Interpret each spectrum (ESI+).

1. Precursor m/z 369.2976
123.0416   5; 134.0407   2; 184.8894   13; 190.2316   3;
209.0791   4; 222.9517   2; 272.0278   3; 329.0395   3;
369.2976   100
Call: Composition C20H42NaO4+; not identified further. Another ion of the same compound would help confirm this. RT 6.8 min.

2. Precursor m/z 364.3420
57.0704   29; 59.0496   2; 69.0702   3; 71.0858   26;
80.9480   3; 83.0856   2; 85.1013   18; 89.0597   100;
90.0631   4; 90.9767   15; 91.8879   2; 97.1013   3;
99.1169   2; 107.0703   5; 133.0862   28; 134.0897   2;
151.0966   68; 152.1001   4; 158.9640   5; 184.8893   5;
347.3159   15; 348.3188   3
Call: Tentatively 2-[2-(2-tetradecoxyethoxy)ethoxy]ethanol, CCCCCCCCCCCCCCOCCOCCOCCO or a related isomer (C20H42O4, [M+NH4]+). Class: Organooxygen compounds. RT 6.8 min.
Candidates for C20H42O4 [M+NH4]+, with the chance of each: 2-[2-(2-tetradecoxyethoxy)ethoxy]ethanol, CCCCCCCCCCCCCCOCCOCCOCCO, p=58% | other, p=42%
Peak formulas, by exact mass: 347.3159 C20H43O4+ (loss of NH3) | 151.0966 C6H15O4+ | 107.0703 C4H11O3+ | 85.1013 C6H13+ | 71.0858 C5H11+ | 57.0704 C4H9+

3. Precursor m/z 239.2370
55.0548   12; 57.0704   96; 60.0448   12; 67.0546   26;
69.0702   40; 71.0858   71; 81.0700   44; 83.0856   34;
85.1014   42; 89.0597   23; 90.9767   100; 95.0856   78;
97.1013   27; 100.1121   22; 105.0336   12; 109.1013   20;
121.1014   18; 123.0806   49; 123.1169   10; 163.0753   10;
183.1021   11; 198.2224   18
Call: Composition C16H31O+; not identified further. Class: Fatty Acyls. RT 7.0 min.
Peak formulas, by exact mass: 123.1169 C9H15+ | 121.1014 C9H13+ | 109.1013 C8H13+ | 97.1013 C7H13+ | 95.0856 C7H11+ | 85.1014 C6H13+ | 83.0856 C6H11+ | 81.0700 C6H9+ | 71.0858 C5H11+ | 69.0702 C5H9+ | 67.0546 C5H7+ | 57.0704 C4H9+ | 55.0548 C4H7+

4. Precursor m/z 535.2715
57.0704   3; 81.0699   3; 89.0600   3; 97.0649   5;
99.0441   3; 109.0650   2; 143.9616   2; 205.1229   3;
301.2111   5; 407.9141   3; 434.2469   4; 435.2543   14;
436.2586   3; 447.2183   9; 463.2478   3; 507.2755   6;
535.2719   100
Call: Low-mass fragments fit 109.0650 C7H9O+, 99.0441 C5H7O2+, 97.0649 C6H9O+, 89.0600 C4H9O2+, 81.0699 C6H9+, 57.0704 C4H9+. Commonly read as 89.0600 (polyethylene glycol unit), though other structures fit. RT 7.0 min.

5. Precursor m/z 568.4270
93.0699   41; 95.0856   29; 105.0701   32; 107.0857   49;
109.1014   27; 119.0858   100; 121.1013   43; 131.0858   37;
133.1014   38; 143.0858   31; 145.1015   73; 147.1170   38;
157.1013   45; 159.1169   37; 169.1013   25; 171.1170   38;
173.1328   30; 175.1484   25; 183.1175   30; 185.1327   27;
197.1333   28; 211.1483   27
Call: Candidate ion formulas, none certain: C38H54N3O+, score 0.09. Low-mass fragments fit 173.1328 C13H17+, 171.1170 C13H15+, 169.1013 C13H13+, 159.1169 C12H15+, 157.1013 C12H13+, 147.1170 C11H15+, 145.1015 C11H13+, 143.0858 C11H11+, 133.1014 C10H13+, 131.0858 C10H11+, 121.1013 C9H13+, 119.0858 C9H11+, 109.1014 C8H13+, 107.0857 C8H11+, 105.0701 C8H9+, 95.0856 C7H11+, 93.0699 C7H9+. RT 7.5 min.

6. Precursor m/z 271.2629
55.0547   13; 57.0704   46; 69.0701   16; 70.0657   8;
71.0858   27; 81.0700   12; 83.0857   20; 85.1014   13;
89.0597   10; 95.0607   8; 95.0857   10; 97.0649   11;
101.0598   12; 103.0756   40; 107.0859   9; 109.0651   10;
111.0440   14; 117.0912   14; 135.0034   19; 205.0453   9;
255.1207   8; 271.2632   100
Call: Low-mass fragments fit 117.0912 C6H13O2+, 103.0756 C5H11O2+, 101.0598 C5H9O2+, 89.0597 C4H9O2+, 85.1014 C6H13+, 83.0857 C6H11+, 71.0858 C5H11+, 70.0657 C4H8N+, 69.0701 C5H9+, 57.0704 C4H9+, 55.0547 C4H7+. Commonly read as 89.0597 (polyethylene glycol unit), 70.0657 (proline immonium), though other structures fit. RT 7.6 min.

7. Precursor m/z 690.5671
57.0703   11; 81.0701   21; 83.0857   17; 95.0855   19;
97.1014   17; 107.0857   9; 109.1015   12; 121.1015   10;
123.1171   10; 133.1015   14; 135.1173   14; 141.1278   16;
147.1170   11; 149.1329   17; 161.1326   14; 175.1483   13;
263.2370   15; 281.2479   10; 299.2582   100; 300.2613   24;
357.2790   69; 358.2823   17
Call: Ion C42H76NO6+, likely [M+NH4]+ of C42H72O6; structure open. RT 7.9 min.
Peak formulas, by exact mass: 357.2790 C24H37O2+ | 299.2582 C18H35O3+ | 281.2479 C18H33O2+ | 263.2370 C18H31O+ | 175.1483 C13H19+ | 161.1326 C12H17+ | 149.1329 C11H17+ | 147.1170 C11H15+ | 141.1278 C9H17O+ | 135.1173 C10H15+ | 133.1015 C10H13+ | 123.1171 C9H15+ | 121.1015 C9H13+ | 109.1015 C8H13+ | 107.0857 C8H11+ | 97.1014 C7H13+ | 95.0855 C7H11+ | 83.0857 C6H11+ | 81.0701 C6H9+ | 57.0703 C4H9+
